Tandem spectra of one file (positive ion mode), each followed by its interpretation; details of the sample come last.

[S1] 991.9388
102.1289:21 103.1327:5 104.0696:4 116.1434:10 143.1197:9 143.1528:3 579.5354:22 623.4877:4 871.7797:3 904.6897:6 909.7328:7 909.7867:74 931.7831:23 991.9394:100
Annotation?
Ion formula probably C62H123N2O6+. This ion alone may not settle the call. tR 649 s.

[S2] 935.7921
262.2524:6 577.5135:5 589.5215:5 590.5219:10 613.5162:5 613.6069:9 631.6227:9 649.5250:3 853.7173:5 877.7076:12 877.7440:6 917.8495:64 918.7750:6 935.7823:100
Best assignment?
Ion formula probably C60H104NO6+. The selected precursor is its M+1 isotope peak. tR 613 s.

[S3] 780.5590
184.0715:4 307.2998:3 389.3047:100[C25H41O3+] 392.2919:47[C20H43NO4P+] 512.3099:8 597.4817:8 639.5685:36[C43H75O3+] 721.4737:9 762.5722:4
What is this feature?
Ion C44H79NO8P+, likely [M+H]+ of C44H78NO8P; structure open. tR 462 s.

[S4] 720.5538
184.0715:20 579.5336:100[C37H71O4+]
Which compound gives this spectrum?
Ion formula probably C39H79NO8P+. Class: Glycerophospholipids. tR 467 s.

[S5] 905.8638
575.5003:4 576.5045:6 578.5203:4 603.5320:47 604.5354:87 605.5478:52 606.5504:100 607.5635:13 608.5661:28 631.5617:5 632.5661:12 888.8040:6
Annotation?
Ion formula probably C57H113N2O5+. This ion alone may not settle the call. tR 650 s.

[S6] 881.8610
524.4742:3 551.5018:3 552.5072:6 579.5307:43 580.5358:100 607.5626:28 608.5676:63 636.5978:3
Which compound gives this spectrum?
Ion formula probably C55H113N2O5+. This ion alone may not settle the call. tR 661 s.

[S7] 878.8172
74.0990:5 75.1004:1 88.1134:2 102.1286:14 184.0747:3[C12H10NO+] 549.4856:1[C35H65O4+] 575.4995:2 576.5079:1 577.5201:3[C37H69O4+] 578.5167:1[C36H68NO4+] 597.4948:1 624.4993:1 861.7187:1 878.8071:100[C55H108NO6+ precursor]
Annotation?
Ion formula probably C55H108NO6+. Class: Glycerolipids. tR 605 s.

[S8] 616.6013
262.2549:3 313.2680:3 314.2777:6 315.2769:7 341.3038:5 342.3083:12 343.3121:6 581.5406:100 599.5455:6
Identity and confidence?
The ion is C41H78NO2+. This ion alone may not settle the call. Much of the strong signal is not assigned to this ion. tR 503 s.

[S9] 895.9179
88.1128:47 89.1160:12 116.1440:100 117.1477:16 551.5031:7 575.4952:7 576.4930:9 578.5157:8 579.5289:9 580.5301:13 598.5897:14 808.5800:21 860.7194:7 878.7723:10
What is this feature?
Fragments with one fitting formula: 116.1440 C7H18N+, 88.1128 C5H14N+. tR 615 s.

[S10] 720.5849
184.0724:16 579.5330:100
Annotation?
Tentative formulas, best first: C40H83NO7P+ (score 0.30, explains 89%). tR 457 s.

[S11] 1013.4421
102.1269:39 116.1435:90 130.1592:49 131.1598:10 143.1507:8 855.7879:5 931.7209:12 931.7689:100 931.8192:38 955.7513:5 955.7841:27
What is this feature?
Fragments with one fitting formula: 130.1592 C8H20N+, 116.1435 C7H18N+, 102.1269 C6H16N+. tR 627 s.

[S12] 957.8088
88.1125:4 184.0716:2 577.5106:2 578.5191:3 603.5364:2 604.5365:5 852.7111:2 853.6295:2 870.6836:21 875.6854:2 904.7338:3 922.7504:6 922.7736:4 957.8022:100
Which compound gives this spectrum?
Precursor loses H2O + NH3 to 922.7736. Fragments with one fitting formula: 88.1125 C5H14N+. tR 537 s.

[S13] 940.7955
267.2099:3 285.2211:7[C20H29O+] 577.5160:19[C37H69O4+] 579.5280:3 595.4709:6[C39H63O4+] 603.5316:38[C39H71O4+] 605.5471:6[C39H73O4+] 621.4827:17 623.5028:15[C41H67O4+] 625.5178:8[C41H69O4+] 641.5088:4 645.4861:3 905.7570:100[C59H101O6+ loss of H2O + NH3] 923.7671:7[C59H103O7+ loss of NH3]
Which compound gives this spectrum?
Ion formula probably C59H106NO7+. tR 568 s.

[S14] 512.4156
57.0743:1 89.0609:5 133.0849:11 177.1135:5 221.1457:3 239.1443:2 283.1725:2 327.1995:42[C14H31O8+] 495.3872:6[C26H55O8+ loss of NH3] 510.7860:2 512.4165:100[C26H58NO8+ precursor]
Which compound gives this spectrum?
Ion formula probably C26H58NO8+. This spectrum alone may not be enough to confirm it. tR 505 s.
Candidates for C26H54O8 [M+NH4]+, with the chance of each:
  Dodecylheptaglycol, CCCCCCCCCCCCOCCOCCOCCOCCOCCOCCOCCO 0.39
  not listed 0.61

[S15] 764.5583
146.9816:1[C2H5NaO4P+] 184.0726:2 185.0762:1 186.0772:1 559.5122:1 579.5339:21 581.4910:2 623.5046:1 705.4822:15[C39H71NaO7P+ loss of C3H9N] 734.5728:1 756.5505:2 764.5560:100[C42H80NNaO7P+ precursor]
What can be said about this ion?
Tentatively the lipid PC O-34:3 (C42H80NO7P, [M+Na]+). This ion alone may not settle the call. tR 406 s.

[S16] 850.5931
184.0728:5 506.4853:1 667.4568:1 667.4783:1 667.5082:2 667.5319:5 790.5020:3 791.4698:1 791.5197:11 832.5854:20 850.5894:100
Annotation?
Precursor loses H2O to 832.5854, C3H9N to 791.5197. tR 333 s.

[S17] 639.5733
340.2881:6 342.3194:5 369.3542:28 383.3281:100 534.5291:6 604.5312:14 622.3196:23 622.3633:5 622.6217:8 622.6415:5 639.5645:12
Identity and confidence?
Ion formula probably C43H75O3+. This ion alone may not settle the call. tR 569 s.

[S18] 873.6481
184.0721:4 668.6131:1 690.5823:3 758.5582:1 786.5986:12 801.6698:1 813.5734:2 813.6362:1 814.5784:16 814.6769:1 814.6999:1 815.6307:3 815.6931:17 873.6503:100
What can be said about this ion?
Ion formula probably C50H92NNaO7P+. The selected precursor is its M+1 isotope peak. tR 493 s.

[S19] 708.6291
305.2449:5 367.3345:21[C27H43+] 369.3519:100[C27H45+] 673.5901:57[C47H77O2+ loss of H2O + NH3] 708.6276:33[C47H82NO3+ precursor]
What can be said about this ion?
Tentatively CCCc1oc(CCCCCCCCCCC(=O)OC2CCC3(C)C(=CCC4C3CCC3(C)C(C(C)CCCC(C)C)CCC43)C2)c(C)c1C or a related isomer (C47H78O3, [M+NH4]+). Class: Steroids and steroid derivatives. tR 563 s.

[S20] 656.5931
271.2258:3 369.3517:100[C27H45+] 591.3864:3 621.4186:3 639.5714:10[C43H75O3+ loss of NH3] 656.5974:29[C43H78NO3+ precursor]
Which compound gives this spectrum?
Ion C43H78NO3+, likely [M+NH4]+ of C43H74O3; structure open. tR 569 s.

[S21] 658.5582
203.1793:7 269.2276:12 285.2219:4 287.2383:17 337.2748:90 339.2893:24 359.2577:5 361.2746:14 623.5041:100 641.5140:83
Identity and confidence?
Tentative formulas, best first: C45H72NO2+ (score 0.11, explains 85%). tR 434 s.

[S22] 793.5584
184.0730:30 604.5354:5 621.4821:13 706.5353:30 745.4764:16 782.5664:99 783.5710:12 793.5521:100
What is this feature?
Ion formula probably C45H79NO8P+. The selected precursor is its M+1 isotope peak. tR 366 s.

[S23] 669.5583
161.1306:3 301.2157:7[C20H29O2+] 367.3365:3[C27H43+] 369.3512:73[C27H45+] 634.5855:13 669.5603:100[C47H73O2+ precursor]
Annotation?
Tentatively CC(C=CC1=C(C)CCCC1(C)C)=CC=CC(C)=CC(=O)OC1CCC2(C)C(=CCC3C2CCC2(C)C(C(C)CCCC(C)C)CCC32)C1 or a related isomer (C47H72O2, [M+H]+). tR 536 s.
Candidates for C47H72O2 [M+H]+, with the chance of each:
  CC(C=CC1=C(C)CCCC1(C)C)=CC=CC(C)=CC(=O)OC1CCC2(C)C(=CCC3C2CCC2(C)C(C(C)CCCC(C)C)CCC32)C1 0.26
  CC(C=CC1=C(C)CCCC1(C)C)=CC=CC(C)=CC(=O)OC1CCC2(C)C(=CCC3C4CC(C(C)CCCC(C)C)CC4(C)CCC32)C1 0.11
  not listed 0.63

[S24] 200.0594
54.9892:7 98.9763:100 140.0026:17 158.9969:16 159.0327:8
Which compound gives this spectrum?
Likely calcium adduct ion: CaC7H14NO3+. tR 306 s.

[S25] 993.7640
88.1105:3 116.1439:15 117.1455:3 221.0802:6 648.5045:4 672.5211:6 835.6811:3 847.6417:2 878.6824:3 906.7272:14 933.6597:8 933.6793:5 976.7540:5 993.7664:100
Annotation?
Fragments with one fitting formula: 116.1439 C7H18N+. tR 588 s.

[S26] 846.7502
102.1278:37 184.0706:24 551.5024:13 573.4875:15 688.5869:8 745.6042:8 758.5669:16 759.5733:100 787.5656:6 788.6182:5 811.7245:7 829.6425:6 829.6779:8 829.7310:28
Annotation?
Ion formula probably C53H100NO6+. tR 556 s.

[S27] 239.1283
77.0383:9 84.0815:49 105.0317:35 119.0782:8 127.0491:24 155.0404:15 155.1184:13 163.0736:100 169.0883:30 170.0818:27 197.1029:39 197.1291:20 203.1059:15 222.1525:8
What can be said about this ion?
Fragments with one fitting formula: 170.0818 C8H12NO3+, 84.0815 C5H10N+, 77.0383 C6H5+. Commonly read as 84.0815 (lysine or pipecolate immonium), though other structures fit. tR 487 s.

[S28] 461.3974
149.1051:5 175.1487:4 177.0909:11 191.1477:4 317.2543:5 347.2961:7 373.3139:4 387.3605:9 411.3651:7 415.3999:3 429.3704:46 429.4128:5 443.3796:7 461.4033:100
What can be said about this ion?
Tentative formulas, best first: C30H53O3+ (score 0.49, explains 45%). Precursor loses CH4O to 429.3704. tR 324 s.

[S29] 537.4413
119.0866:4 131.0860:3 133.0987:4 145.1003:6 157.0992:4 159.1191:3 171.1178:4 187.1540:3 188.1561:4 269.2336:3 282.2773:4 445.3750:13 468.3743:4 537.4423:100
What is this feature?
Fragments with one fitting formula: 171.1178 C13H15+, 145.1003 C11H13+, 131.0860 C10H11+. tR 576 s.

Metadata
Run type: pooled QC
Method: positive mode
Title: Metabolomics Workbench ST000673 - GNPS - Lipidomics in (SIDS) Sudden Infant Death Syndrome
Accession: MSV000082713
